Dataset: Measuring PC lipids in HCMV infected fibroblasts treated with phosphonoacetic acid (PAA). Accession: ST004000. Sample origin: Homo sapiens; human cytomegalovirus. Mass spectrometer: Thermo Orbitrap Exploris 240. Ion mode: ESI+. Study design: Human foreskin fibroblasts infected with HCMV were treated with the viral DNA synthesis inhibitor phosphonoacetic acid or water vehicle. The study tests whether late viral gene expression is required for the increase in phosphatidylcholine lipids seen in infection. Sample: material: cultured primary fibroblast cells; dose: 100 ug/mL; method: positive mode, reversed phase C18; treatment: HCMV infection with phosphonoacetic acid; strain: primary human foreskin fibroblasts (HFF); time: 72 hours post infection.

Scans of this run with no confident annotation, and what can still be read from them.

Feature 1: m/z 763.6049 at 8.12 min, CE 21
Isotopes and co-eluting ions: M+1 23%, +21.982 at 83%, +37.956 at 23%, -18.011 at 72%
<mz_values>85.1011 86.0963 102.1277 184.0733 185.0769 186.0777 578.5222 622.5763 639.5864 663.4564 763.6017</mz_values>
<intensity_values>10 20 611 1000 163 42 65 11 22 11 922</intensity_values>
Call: Tentatively the lipid PC 34:0 (C42H84NO8P, [M+H]+). The selected precursor is its M+1 isotope peak. Estimated probability 0.61.

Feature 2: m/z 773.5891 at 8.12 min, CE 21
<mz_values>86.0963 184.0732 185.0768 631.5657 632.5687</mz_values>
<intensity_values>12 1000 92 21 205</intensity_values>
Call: Composition C43H83NO8P+; not identified further. Class: Glycerophospholipids. The selected precursor is its M+1 isotope peak. Estimated probability 0.98. The spectrum may be mixed.

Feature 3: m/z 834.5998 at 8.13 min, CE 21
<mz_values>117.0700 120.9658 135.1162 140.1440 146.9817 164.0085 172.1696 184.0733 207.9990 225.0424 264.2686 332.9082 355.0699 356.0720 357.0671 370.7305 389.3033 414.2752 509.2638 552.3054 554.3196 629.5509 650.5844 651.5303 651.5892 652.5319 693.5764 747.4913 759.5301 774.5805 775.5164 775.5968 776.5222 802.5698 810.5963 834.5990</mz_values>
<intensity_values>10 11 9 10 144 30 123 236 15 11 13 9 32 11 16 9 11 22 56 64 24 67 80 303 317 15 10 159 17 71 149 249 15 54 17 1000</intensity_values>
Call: Ion formula probably C48H85NO8P+. This spectrum alone may not be enough to confirm it. The spectrum may be mixed.

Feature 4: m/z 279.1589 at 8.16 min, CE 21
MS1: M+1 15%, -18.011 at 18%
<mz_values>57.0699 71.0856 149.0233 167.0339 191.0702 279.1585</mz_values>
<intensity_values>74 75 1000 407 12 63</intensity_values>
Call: Tentatively MEHP, CCCCC(CC)COC(=O)c1ccccc1C(=O)O (C16H22O4, [M+H]+). Class: Benzene and substituted derivatives. Estimated probability 0.67.
Candidates for C16H22O4 [M+H]+, with the chance of each: 0.67 MEHP, CCCCC(CC)COC(=O)c1ccccc1C(=O)O | 0.04 Octyl hydrogen phthalate, CCCCCCCCOC(=O)c1ccccc1C(=O)O | 0.29 other

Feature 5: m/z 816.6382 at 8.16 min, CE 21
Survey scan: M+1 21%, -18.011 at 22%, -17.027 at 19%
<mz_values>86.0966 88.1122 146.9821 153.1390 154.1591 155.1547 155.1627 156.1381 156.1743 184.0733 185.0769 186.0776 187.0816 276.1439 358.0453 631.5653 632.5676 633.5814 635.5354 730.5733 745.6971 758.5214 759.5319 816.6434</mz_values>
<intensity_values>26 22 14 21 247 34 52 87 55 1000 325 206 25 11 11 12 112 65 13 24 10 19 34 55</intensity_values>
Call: Probably PC 38:2, C46H88NO8P, as [M+H]+. The selected precursor is its M+2 isotope peak. Estimated probability 0.84.

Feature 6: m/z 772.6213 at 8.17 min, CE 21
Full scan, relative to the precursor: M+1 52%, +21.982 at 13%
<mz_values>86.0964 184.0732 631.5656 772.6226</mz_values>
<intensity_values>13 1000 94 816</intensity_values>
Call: Probably PC O-36:2, C44H86NO7P, as [M+H]+. Estimated probability 0.88.

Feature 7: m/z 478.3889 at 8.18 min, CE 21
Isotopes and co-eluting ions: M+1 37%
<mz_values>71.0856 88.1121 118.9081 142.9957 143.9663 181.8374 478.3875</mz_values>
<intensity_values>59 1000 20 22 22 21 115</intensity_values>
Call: Ion formula probably C29H52NO4+. Class: Steroids and steroid derivatives. Estimated probability 0.72.

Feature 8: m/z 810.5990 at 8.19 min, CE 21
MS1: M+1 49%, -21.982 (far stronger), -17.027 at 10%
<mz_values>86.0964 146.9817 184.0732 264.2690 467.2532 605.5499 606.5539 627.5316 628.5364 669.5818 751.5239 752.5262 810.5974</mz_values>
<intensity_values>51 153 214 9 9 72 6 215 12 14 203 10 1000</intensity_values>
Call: Composition C44H86NNaO8P+; not identified further. A better scan would help confirm this. Estimated probability 0.93.

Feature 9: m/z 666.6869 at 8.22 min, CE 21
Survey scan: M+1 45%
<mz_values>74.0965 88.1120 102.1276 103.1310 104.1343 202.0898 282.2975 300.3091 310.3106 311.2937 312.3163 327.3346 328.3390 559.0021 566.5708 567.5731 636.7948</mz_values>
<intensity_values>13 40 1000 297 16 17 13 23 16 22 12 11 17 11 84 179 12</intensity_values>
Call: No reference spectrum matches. Formula candidates: C42H88N3O2+ (40% of fragment height).

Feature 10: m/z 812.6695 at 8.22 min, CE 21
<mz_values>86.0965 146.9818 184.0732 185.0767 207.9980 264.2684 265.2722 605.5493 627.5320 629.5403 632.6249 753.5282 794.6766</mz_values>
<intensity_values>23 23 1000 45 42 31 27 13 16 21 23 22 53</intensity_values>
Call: Probably SM 42:3;O2, C47H91N2O6P, as [M+H]+. The selected precursor is its M+1 isotope peak. Estimated probability 0.88. The spectrum may be mixed.

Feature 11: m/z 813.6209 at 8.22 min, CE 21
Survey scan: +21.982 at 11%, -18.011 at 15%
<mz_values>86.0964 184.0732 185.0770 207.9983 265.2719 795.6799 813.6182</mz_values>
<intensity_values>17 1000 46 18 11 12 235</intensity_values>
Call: Probably PC 38:3, C46H86NO8P, as [M+H]+. The selected precursor is its M+1 isotope peak. Estimated probability 0.83.

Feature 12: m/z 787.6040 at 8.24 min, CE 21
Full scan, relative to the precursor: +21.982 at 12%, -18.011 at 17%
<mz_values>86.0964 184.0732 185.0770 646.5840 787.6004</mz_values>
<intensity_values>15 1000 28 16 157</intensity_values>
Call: Composition C44H85NO8P+; not identified further. Class: Glycerophospholipids. The selected precursor is its M+1 isotope peak. Estimated probability 0.98.

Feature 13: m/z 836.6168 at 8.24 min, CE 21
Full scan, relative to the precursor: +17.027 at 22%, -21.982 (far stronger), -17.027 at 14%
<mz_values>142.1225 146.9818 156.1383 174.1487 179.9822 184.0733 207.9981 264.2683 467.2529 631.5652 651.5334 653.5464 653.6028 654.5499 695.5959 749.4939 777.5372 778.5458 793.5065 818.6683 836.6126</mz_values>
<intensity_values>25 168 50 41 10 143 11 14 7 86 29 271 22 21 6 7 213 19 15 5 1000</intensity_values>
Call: Probably PC 40:5, C48H86NO8P, as [M+H]+. Estimated probability 0.80.

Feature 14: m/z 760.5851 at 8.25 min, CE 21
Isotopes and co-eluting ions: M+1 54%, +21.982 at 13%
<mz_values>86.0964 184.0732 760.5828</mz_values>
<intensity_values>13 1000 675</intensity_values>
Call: C42H83NO8P+; most likely C42H82NO8P as [M+H]+. No structure assigned. Estimated probability 0.89.

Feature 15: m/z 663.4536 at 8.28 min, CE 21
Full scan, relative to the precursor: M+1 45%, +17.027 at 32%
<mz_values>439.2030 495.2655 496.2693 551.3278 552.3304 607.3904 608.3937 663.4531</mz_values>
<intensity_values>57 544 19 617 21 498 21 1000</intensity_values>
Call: [M+H]+ of C42H63O4P, probably Tris(2,4-di-tert-butylphenyl)phosphate, CC(C)(C)c1ccc(OP(=O)(Oc2ccc(C(C)(C)C)cc2C(C)(C)C)Oc2ccc(C(C)(C)C)cc2C(C)(C)C)c(C(C)(C)C)c1. Class: Organic phosphoric acids and derivatives. Estimated probability 0.81.
Candidates for C42H63O4P [M+H]+, with the chance of each: 0.81 Tris(2,4-di-tert-butylphenyl)phosphate, CC(C)(C)c1ccc(OP(=O)(Oc2ccc(C(C)(C)C)cc2C(C)(C)C)Oc2ccc(C(C)(C)C)cc2C(C)(C)C)c(C(C)(C)C)c1 | 0.19 other

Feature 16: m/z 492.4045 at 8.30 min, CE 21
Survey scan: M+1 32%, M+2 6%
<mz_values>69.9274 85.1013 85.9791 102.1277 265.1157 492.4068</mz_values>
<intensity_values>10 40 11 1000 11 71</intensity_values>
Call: Ion formula probably C30H54NO4+. A better scan would help confirm this. Estimated probability 0.80.
